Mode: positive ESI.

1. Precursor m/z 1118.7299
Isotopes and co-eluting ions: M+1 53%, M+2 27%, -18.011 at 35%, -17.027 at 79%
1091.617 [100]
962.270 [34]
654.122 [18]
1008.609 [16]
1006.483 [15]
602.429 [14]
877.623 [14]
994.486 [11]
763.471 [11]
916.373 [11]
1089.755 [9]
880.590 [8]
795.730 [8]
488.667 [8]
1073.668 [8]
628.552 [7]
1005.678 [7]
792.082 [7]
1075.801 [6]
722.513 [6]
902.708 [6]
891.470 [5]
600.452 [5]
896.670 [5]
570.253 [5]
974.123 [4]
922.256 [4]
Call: Tentative composition C60H96N9O11+. This ion alone may not settle the call. Some main peaks are unassigned, so the spectrum may be mixed. tR 54.7 min. Energy setting: 35.

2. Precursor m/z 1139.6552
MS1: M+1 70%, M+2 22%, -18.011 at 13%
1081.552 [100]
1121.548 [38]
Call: Tentative composition C60H92KN8O11+. This ion alone may not settle the call. Some main peaks are unassigned, so the spectrum may be mixed. tR 54.7 min. Energy setting: 35.

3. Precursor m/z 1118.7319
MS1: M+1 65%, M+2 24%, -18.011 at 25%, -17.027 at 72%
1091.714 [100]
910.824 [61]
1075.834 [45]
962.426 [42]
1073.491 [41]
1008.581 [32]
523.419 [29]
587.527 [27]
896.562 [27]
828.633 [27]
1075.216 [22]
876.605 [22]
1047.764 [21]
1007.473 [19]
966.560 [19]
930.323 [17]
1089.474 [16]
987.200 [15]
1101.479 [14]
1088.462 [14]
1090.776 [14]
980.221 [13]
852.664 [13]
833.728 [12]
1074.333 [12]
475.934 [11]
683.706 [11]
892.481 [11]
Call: Tentative composition C60H96N9O11+. This ion alone may not settle the call. Some main peaks are unassigned, so the spectrum may be mixed. tR 54.7 min. Energy setting: 35.

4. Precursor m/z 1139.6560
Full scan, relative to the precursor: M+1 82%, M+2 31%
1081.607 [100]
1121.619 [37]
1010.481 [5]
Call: [M+K]+ of C60H92N8O11; a weak lead is Aureobasidin A, CCC(C)C1NC(=O)C2CCCN2C(=O)C(Cc2ccccc2)N(C)C(=O)C(Cc2ccccc2)NC(=O)C(C(C)C)N(C)C(=O)C(C(C)CC)OC(=O)C(C(C)(C)O)N(C)C(=O)C(CC(C)C)NC(=O)C(C(C)C)N(C)C1=O or something close to it. This ion alone may not settle the call. tR 54.8 min. Energy setting: 35.

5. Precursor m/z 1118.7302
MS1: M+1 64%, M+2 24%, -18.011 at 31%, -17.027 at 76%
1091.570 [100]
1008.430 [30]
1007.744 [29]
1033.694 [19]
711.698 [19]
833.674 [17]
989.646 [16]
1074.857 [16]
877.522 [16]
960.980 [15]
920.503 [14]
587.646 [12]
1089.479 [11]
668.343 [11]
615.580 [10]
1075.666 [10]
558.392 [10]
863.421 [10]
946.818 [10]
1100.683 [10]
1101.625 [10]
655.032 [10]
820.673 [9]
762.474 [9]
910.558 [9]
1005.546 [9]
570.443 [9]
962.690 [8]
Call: Tentative composition C60H96N9O11+. This ion alone may not settle the call. Some main peaks are unassigned, so the spectrum may be mixed. tR 54.8 min. Energy setting: 35.

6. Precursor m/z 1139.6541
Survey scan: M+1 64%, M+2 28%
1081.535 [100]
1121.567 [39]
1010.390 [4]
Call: Tentative composition C60H92KN8O11+. This ion alone may not settle the call. Some main peaks are unassigned, so the spectrum may be mixed. tR 54.8 min. Energy setting: 35.

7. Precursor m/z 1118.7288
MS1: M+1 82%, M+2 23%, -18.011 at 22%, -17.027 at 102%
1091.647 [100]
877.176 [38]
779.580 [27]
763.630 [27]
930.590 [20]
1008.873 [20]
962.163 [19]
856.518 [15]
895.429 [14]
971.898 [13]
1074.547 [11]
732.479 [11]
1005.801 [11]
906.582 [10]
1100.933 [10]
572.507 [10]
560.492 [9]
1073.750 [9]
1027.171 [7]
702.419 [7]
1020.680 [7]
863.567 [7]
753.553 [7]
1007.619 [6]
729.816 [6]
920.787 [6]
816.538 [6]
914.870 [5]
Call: Tentative composition C60H96N9O11+. This ion alone may not settle the call. Some main peaks are unassigned, so the spectrum may be mixed. tR 54.8 min. Energy setting: 35.

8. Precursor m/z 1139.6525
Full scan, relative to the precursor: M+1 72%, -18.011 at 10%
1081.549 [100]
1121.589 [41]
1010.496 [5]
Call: Tentative composition C60H92KN8O11+. This ion alone may not settle the call. Some main peaks are unassigned, so the spectrum may be mixed. tR 54.8 min. Energy setting: 35.

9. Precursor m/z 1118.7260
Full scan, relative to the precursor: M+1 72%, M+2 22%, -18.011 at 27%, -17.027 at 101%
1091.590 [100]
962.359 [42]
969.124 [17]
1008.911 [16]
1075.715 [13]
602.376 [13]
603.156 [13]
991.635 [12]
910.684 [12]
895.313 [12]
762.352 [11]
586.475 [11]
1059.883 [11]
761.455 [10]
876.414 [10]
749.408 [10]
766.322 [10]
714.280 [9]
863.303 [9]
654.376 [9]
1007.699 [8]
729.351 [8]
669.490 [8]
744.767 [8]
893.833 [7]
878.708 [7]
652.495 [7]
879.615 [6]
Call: Tentative composition C60H96N9O11+. This ion alone may not settle the call. Some main peaks are unassigned, so the spectrum may be mixed. tR 54.8 min. Energy setting: 35.

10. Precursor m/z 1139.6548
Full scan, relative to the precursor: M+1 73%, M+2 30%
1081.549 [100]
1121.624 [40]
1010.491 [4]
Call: Tentative composition C60H92KN8O11+. This ion alone may not settle the call. Some main peaks are unassigned, so the spectrum may be mixed. tR 54.8 min. Energy setting: 35.

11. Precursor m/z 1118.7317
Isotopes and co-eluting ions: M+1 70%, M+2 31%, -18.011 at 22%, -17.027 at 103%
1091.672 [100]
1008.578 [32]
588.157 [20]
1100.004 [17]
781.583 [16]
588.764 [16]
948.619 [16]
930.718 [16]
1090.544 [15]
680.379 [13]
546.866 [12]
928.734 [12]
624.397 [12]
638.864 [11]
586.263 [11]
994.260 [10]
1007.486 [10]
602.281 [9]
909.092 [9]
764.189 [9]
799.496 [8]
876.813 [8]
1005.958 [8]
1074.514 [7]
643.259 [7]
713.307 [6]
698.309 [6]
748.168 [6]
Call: Tentative composition C60H96N9O11+. This ion alone may not settle the call. Some main peaks are unassigned, so the spectrum may be mixed. tR 54.8 min. Energy setting: 35.

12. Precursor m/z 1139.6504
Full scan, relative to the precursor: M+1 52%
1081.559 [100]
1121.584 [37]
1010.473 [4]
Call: Tentative composition C60H92KN8O11+. This ion alone may not settle the call. Some main peaks are unassigned, so the spectrum may be mixed. tR 54.9 min. Energy setting: 35.

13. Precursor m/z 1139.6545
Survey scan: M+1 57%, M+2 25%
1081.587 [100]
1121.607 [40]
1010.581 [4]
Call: [M+K]+ of C60H92N8O11; a weak lead is Aureobasidin A, CCC(C)C1NC(=O)C2CCCN2C(=O)C(Cc2ccccc2)N(C)C(=O)C(Cc2ccccc2)NC(=O)C(C(C)C)N(C)C(=O)C(C(C)CC)OC(=O)C(C(C)(C)O)N(C)C(=O)C(CC(C)C)NC(=O)C(C(C)C)N(C)C1=O or something close to it. This ion alone may not settle the call. tR 54.9 min. Energy setting: 35.

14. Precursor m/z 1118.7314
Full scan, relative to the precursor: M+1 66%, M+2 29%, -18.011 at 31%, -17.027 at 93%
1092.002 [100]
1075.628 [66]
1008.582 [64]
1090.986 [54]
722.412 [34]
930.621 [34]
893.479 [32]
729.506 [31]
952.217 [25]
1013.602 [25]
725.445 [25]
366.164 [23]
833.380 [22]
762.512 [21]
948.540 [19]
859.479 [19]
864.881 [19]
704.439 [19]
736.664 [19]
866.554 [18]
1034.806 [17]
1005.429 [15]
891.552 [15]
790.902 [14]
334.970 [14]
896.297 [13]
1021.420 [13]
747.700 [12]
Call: Tentative composition C60H96N9O11+. This ion alone may not settle the call. Some main peaks are unassigned, so the spectrum may be mixed. tR 54.9 min. Energy setting: 35.

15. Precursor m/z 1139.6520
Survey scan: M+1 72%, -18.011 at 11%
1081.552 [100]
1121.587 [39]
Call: Tentative composition C60H92KN8O11+. This ion alone may not settle the call. Some main peaks are unassigned, so the spectrum may be mixed. tR 54.9 min. Energy setting: 35.

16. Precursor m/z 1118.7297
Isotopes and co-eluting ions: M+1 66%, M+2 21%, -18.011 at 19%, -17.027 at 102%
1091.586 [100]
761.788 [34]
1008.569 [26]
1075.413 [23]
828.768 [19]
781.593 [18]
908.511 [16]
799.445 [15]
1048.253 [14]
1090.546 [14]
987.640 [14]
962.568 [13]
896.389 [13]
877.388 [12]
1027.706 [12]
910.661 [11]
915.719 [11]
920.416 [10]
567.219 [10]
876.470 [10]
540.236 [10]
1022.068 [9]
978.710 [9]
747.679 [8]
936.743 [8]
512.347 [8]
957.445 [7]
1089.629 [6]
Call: Tentative composition C60H96N9O11+. This ion alone may not settle the call. Some main peaks are unassigned, so the spectrum may be mixed. tR 54.9 min. Energy setting: 35.

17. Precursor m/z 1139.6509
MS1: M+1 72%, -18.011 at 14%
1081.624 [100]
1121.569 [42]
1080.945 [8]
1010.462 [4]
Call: Tentative composition C60H92KN8O11+. This ion alone may not settle the call. tR 55.0 min. Energy setting: 35.

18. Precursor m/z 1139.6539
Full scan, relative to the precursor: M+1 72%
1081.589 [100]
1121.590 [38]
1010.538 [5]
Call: [M+K]+ of C60H92N8O11; a weak lead is Aureobasidin A, CCC(C)C1NC(=O)C2CCCN2C(=O)C(Cc2ccccc2)N(C)C(=O)C(Cc2ccccc2)NC(=O)C(C(C)C)N(C)C(=O)C(C(C)CC)OC(=O)C(C(C)(C)O)N(C)C(=O)C(CC(C)C)NC(=O)C(C(C)C)N(C)C1=O or something close to it. This ion alone may not settle the call. tR 55.0 min. Energy setting: 35.

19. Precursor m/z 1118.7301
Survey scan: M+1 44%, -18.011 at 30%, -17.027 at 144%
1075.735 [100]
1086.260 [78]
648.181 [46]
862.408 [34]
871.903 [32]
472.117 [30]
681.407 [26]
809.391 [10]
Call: Tentative composition C60H96N9O11+. This ion alone may not settle the call. Some main peaks are unassigned, so the spectrum may be mixed. tR 55.0 min. Energy setting: 35.

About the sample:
Organism listed for the study: Brassica oleracea var. capitata
Mass spectrometer: LTQ-FT (Thermo Fisher Scientific)
This injection: tissue: leaf; organism: Brassica oleracea var. capitata; cultivar: Hatukoi
Title: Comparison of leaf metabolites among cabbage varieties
